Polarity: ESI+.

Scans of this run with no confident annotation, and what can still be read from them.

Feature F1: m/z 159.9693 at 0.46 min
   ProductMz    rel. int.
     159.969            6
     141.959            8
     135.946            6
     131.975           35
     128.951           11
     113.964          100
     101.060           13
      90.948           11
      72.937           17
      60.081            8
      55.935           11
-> Likely inorganic or metal-containing ion. Confidence 0.80.

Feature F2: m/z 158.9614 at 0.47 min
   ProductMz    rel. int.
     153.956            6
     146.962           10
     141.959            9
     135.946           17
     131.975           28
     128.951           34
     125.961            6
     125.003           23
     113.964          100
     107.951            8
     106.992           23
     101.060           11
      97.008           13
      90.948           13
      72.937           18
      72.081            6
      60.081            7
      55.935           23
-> Likely inorganic or metal-containing ion. Confidence 0.80.

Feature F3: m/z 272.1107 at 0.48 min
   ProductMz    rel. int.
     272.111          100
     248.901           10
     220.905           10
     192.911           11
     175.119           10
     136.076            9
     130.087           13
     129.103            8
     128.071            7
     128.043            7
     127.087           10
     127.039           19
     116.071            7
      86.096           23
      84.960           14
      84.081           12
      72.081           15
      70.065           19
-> Tentative composition C10H19NNaO6+. Another ion of the same compound would help confirm this. Confidence 0.84.
Peak formulas, by exact mass: 70.065: C4H8N+; 72.081: C4H10N+; 84.081: C5H10N+; 86.096: C5H12N+; 116.071: C5H10NO2+; 127.039: C6H7O3+; 128.071: C6H10NO2+; 130.087: C6H12NO2+; 136.076: C8H10NO+; 272.111: precursor

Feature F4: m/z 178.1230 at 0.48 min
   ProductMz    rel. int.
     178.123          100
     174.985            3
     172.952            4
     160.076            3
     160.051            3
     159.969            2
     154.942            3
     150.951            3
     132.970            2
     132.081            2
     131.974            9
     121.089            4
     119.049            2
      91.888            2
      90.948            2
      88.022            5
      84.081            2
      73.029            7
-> Tentative composition C11H16NO+. A better scan would help confirm this.

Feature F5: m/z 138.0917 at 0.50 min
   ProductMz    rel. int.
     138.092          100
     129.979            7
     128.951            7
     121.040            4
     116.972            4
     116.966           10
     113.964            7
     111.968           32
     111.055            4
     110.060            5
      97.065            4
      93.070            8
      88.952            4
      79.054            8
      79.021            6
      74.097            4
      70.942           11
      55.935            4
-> Tentative composition C8H12NO+. A better scan would help confirm this.

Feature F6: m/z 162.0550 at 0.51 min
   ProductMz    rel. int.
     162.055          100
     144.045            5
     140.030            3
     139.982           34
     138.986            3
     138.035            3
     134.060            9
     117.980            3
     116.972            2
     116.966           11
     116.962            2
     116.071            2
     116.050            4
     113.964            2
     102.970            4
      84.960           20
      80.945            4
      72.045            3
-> Tentative composition C9H8NO2+.

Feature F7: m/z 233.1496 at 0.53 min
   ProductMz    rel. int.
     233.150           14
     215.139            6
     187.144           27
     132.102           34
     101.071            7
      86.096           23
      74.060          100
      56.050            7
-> C10H21N2O4+; most likely C10H20N2O4 as [M+H]+. No structure assigned. Likely class: Carboxylic acids and derivatives. Confidence 0.98.
Peak formulas, by exact mass: 56.050: C3H6N+; 74.060: C3H8NO+; 86.096: C5H12N+; 101.071: C4H9N2O+; 132.102: C6H14NO2+; 187.144: C9H19N2O2+; 215.139: C10H19N2O3+; 233.150: precursor
Possible structures for C10H20N2O4 [M+H]+ (probability): Threonylleucine, CC(C)CC(NC(=O)C(N)C(C)O)C(=O)O (30%); Thr-Ile, CCC(C)C(NC(=O)C(N)C(C)O)C(=O)O (10%); not listed (60%)

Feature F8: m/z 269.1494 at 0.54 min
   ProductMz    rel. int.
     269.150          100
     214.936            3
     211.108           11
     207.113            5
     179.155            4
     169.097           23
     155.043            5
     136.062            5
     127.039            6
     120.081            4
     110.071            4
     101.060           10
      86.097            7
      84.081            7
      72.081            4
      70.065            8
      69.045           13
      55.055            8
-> C13H21N2O4+; most likely C13H20N2O4 as [M+H]+. No structure assigned. A better scan would help confirm this. Confidence 0.72.
Peak formulas, by exact mass: 55.055: C4H7+; 69.045: C3H5N2+; 70.065: C4H8N+; 72.081: C4H10N+; 84.081: C5H10N+; 86.097: C5H12N+; 101.060: C5H9O2+; 120.081: C8H10N+; 127.039: C6H7O3+; 169.097: C8H13N2O2+; 179.155: C11H19N2+; 207.113: C11H15N2O2+; 211.108: C10H15N2O3+; 269.150: precursor

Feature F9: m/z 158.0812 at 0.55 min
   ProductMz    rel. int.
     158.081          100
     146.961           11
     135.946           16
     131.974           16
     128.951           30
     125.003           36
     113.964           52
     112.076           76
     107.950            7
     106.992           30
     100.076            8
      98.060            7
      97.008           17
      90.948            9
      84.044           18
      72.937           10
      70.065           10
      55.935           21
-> C7H12NO3+; most likely C7H11NO3 as [M+H]+. No structure assigned. Some main peaks are unassigned, so the spectrum may be mixed.

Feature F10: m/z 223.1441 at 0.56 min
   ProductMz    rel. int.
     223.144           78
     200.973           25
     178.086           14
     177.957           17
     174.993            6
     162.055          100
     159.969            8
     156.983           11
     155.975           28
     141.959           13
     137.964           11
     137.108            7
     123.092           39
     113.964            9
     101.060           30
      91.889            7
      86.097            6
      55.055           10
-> Composition C12H19N2O2+; not identified further. A better scan would help confirm this. Some main peaks are unassigned, so the spectrum may be mixed.

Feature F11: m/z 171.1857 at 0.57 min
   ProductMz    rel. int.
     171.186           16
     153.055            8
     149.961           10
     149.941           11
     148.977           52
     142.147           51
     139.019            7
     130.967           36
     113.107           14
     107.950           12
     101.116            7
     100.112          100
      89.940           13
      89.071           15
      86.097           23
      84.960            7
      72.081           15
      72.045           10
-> C10H23N2+; most likely C10H22N2 as [M+H]+. No structure assigned. Confidence 0.78.
Peak formulas, by exact mass: 72.081: C4H10N+; 86.097: C5H12N+; 100.112: C6H14N+; 113.107: C6H13N2+; 171.186: precursor

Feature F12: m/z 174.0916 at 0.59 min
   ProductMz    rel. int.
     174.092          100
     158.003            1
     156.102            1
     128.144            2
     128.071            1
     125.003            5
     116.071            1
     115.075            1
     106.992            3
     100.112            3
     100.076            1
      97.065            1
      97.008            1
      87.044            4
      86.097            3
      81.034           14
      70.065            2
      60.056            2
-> Composition C11H12NO+; not identified further. A better scan would help confirm this.

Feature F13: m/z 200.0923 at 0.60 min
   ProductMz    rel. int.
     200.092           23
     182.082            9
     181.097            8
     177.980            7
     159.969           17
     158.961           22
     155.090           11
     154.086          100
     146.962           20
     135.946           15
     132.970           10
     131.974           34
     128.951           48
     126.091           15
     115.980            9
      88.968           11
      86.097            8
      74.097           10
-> Tentative composition C9H14NO4+. A better scan would help confirm this. Some main peaks are unassigned, so the spectrum may be mixed.

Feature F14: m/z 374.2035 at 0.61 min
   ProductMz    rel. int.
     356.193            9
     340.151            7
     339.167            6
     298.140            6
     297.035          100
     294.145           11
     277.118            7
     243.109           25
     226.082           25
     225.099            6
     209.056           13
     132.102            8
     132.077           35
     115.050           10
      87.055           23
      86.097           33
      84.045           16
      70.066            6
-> Composition C15H28N5O6+; not identified further. Confidence 1.00.
Peak formulas, by exact mass: 70.066: C4H8N+; 84.045: C4H6NO+; 86.097: C5H12N+; 87.055: C3H7N2O+; 115.050: C4H7N2O2+; 132.077: C4H10N3O2+; 132.102: C6H14NO2+; 225.099: C9H13N4O3+; 226.082: C9H12N3O4+; 243.109: C9H15N4O4+; 277.118: C14H17N2O4+; 294.145: C14H20N3O4+; 298.140: C13H20N3O5+; 339.167: C15H23N4O5+; 356.193: C15H26N5O5+

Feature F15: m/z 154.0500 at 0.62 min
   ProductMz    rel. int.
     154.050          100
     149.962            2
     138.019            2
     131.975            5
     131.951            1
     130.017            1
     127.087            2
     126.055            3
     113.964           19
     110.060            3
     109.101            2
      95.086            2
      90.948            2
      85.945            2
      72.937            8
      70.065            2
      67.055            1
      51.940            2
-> Tentative composition C7H8NO3+.

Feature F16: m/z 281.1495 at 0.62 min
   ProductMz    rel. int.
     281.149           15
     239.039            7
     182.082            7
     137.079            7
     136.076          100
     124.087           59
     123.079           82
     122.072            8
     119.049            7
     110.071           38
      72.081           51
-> Tentative composition C14H21N2O4+. A better scan would help confirm this.

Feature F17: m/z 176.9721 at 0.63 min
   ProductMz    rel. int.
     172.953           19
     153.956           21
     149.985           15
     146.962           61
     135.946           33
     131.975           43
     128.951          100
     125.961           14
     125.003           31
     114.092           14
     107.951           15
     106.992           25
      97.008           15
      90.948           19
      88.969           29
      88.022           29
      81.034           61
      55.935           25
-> Likely inorganic or metal-containing ion. Confidence 0.80.

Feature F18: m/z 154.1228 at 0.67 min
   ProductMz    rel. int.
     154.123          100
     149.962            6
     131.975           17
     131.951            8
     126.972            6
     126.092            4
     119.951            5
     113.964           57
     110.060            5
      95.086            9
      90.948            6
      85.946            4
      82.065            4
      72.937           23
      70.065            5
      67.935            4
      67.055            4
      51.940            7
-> Likely inorganic or metal-containing ion. Confidence 0.80.

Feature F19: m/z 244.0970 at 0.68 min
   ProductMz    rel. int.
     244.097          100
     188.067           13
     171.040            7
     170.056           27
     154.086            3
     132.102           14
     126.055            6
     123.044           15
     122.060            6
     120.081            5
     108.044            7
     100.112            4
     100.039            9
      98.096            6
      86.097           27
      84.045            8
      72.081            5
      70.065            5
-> Composition C14H14NO3+; not identified further. A better scan would help confirm this.

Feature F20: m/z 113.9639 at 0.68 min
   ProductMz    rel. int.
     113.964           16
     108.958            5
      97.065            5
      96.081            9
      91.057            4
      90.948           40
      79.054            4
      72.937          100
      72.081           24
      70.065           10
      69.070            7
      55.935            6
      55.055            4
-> Probably not a sample metabolite as such: iron adduct ion, FeC2H4NO+. Confidence 0.97.

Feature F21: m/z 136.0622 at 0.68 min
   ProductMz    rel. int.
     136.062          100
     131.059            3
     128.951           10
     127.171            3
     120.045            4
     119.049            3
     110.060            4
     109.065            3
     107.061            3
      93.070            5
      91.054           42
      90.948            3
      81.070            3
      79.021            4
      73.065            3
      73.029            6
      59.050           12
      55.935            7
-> Tentative composition C5H6N5+.

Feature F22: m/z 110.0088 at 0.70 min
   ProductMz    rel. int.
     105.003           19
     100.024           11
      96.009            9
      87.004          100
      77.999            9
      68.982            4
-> Probably not a sample metabolite as such: magnesium adduct ion, MgC3H4NO2+. Confidence 0.94.

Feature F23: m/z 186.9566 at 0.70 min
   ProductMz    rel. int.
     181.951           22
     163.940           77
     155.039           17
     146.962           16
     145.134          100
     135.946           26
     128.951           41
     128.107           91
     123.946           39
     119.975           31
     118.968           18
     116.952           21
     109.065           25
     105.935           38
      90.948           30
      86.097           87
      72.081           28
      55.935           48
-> Likely inorganic or metal-containing ion. Confidence 0.80.

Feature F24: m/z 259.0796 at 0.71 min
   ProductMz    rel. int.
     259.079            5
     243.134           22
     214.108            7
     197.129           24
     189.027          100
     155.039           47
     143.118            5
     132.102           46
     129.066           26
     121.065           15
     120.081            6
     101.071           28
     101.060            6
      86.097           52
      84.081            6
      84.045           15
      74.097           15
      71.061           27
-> Likely N=C(N)CCSCc1csc(N=C(N)N)n1 (C8H14N6S2, [M+H]+). Likely class: Azoles. Confidence 0.71.
Peak formulas, by exact mass: 71.061: C3H7N2+; 74.097: C4H12N+; 84.081: C5H10N+; 86.097: C5H12N+; 155.039: C5H7N4S+ from *Cc1csc(N=C(N)N)n1; 189.027: C5H9N4S2+ from *SCc1csc(N=C(N)N)n1; 259.079: precursor
Possible structures for C8H14N6S2 [M+H]+ (probability): N=C(N)CCSCc1csc(N=C(N)N)n1 (71%); not listed (29%)

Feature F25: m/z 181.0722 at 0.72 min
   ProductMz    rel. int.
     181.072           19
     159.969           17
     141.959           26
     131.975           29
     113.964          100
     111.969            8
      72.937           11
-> Composition C7H9N4O2+; not identified further. A better scan would help confirm this. Some main peaks are unassigned, so the spectrum may be mixed.
